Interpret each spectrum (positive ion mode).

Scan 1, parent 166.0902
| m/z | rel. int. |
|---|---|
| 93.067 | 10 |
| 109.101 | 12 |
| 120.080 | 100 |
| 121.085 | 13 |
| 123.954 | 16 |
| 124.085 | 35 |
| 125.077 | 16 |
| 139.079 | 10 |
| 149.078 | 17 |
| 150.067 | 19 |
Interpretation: Precursor loses HCN to 139.079. No confident formula. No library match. Elutes at 8.1 min.

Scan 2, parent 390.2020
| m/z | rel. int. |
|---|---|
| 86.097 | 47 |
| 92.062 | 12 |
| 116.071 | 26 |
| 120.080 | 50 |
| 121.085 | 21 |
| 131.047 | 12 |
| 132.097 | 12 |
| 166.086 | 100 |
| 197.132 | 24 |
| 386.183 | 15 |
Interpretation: Tentative composition C20H28N3O5+. Confidence 0.58. Elutes at 2.8 min.
Annotated peaks: 86.097: C5H12N+ | 92.062: C7H8+• | 116.071: C5H10NO2+ | 120.080: C8H10N+ | 131.047: C7H5N3+• | 166.086: C9H12NO2+ | 197.132: C15H17+

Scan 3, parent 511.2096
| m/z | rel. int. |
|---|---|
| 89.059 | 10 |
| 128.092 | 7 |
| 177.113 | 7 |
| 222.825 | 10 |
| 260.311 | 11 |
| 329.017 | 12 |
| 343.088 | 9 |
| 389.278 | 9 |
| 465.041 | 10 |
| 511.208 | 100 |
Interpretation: Tentative composition C30H32NaO6+. Another ion of the same compound would help confirm this. Elutes at 5.8 min.

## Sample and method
Study organism: Homo sapiens
MS platform: maXis
Method: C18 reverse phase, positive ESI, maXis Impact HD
Material: culture supernatant
Setting: aerobic
Medium: brain heart infusion broth
Strain: Arcobacter butzleri JV22
Extract: SPE, 100% methanol elution
Project: HMP cultures full set
Tags: bacteria, cultures, gut
